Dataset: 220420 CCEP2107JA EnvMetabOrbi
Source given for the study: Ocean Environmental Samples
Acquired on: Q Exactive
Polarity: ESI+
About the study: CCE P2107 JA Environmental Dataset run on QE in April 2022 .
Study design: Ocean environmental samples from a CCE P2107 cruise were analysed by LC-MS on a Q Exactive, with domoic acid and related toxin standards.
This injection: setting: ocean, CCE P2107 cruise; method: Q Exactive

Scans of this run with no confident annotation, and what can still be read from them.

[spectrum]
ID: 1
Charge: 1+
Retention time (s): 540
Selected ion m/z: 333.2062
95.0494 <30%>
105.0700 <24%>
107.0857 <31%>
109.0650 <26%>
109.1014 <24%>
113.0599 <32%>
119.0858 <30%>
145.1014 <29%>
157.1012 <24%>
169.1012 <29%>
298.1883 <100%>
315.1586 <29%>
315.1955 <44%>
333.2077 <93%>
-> Ion C20H29O4+, likely [M+H]+ of C20H28O4; structure open. Confidence 0.71.
Annotated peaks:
95.0494 = C6H7O+
105.0700 = C8H9+
107.0857 = C8H11+
109.0650 = C7H9O+
109.1014 = C8H13+
113.0599 = C6H9O2+
119.0858 = C9H11+
145.1014 = C11H13+
157.1012 = C12H13+
169.1012 = C13H13+
315.1955 = C20H27O3+ loss of H2O
333.2077 = C20H29O4+ precursor

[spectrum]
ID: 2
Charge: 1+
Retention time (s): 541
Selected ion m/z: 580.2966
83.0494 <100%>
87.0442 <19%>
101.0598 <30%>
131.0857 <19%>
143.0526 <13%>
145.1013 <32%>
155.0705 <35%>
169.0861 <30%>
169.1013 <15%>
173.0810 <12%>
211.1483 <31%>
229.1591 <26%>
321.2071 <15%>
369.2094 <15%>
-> Best ion formula, uncertain: C26H46NO13+. Confidence 0.56.
Annotated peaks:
83.0494 = C5H7O+
87.0442 = C4H7O2+
101.0598 = C5H9O2+
131.0857 = C10H11+
145.1013 = C11H13+
155.0705 = C8H11O3+
169.0861 = C9H13O3+
169.1013 = C13H13+
173.0810 = C8H13O4+
211.1483 = C16H19+
229.1591 = C16H21O+
321.2071 = C19H29O4+

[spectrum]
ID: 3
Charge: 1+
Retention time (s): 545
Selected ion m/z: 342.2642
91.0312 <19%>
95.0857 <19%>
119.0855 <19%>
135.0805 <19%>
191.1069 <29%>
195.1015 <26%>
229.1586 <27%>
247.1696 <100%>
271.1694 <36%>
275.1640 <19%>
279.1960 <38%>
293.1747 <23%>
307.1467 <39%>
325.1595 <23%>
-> Ion C19H36NO4+, likely [M+NH4]+ of C19H32O4; structure open. Confidence 0.84.
Annotated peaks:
95.0857 = C7H11+
119.0855 = C9H11+
135.0805 = C9H11O+
229.1586 = C16H21O+
247.1696 = C16H23O2+ loss of C3H13NO2
279.1960 = C17H27O3+ loss of C2H9NO

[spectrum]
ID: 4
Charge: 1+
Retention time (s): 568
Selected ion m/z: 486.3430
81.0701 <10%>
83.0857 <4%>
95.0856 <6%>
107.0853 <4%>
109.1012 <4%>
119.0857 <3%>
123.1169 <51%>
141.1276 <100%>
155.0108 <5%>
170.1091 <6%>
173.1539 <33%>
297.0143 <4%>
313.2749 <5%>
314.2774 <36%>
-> Small ions: 173.1539 C10H21O2+, 141.1276 C9H17O+, 123.1169 C9H15+, 95.0856 C7H11+, 81.0701 C6H9+. Formula: undetermined. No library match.

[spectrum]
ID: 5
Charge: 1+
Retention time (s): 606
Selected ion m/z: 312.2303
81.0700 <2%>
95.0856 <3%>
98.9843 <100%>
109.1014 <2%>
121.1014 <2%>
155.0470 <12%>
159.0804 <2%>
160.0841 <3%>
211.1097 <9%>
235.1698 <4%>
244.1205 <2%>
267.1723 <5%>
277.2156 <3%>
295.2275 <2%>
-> Ion C14H35NO4P+, likely [M+NH4]+ of C14H31O4P; structure open. Likely class: Organic phosphoric acids and derivatives. Confidence 0.71.
Annotated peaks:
98.9843 = H4O4P+
155.0470 = C4H12O4P+
211.1097 = C8H20O4P+
267.1723 = C12H28O4P+ loss of C2H7N
Candidates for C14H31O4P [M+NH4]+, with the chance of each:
0.11 dibutyl hexyl phosphate, CCCCCCOP(=O)(OCCCC)OCCCC
0.04 butyl ethyl octyl phosphate, CCCCCCCCOP(=O)(OCC)OCCCC
0.85 not listed

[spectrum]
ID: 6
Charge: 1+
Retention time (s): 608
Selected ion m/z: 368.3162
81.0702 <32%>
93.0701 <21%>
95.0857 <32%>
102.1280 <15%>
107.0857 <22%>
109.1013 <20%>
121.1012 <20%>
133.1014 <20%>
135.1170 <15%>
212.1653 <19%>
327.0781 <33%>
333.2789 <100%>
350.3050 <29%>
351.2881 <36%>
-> Tentatively the lipid FA 20:1 amide of glycine (C22H41NO3, [M+H]+). Confidence 0.51.
Annotated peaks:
81.0702 = C6H9+
93.0701 = C7H9+
95.0857 = C7H11+
102.1280 = C6H16N+
107.0857 = C8H11+
109.1013 = C8H13+
135.1170 = C10H15+
212.1653 = C12H22NO2+
333.2789 = C22H37O2+ loss of H2O + NH3
350.3050 = C22H40NO2+ loss of H2O

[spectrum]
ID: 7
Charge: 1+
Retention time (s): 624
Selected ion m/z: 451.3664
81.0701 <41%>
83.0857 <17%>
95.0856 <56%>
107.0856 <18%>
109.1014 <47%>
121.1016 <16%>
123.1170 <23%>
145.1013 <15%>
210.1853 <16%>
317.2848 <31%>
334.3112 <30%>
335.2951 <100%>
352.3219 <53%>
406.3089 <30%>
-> Mass differences fit C2H7N to 406.3089. Small ions: 145.1013 C11H13+, 123.1170 C9H15+, 109.1014 C8H13+, 107.0856 C8H11+, 95.0856 C7H11+, 83.0857 C6H11+, 81.0701 C6H9+. Formula: undetermined. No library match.

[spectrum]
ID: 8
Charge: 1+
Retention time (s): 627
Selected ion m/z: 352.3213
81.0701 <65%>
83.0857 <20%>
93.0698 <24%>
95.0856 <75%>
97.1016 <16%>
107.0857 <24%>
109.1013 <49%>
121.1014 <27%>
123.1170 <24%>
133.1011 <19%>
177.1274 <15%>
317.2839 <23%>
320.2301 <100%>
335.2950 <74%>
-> Best ion formula, uncertain: C22H42NO2+. Confidence 0.81.
Annotated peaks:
81.0701 = C6H9+
83.0857 = C6H11+
93.0698 = C7H9+
95.0856 = C7H11+
97.1016 = C7H13+
107.0857 = C8H11+
109.1013 = C8H13+
123.1170 = C9H15+
177.1274 = C12H17O+
317.2839 = C22H37O+ loss of H2O + NH3
335.2950 = C22H39O2+ loss of NH3
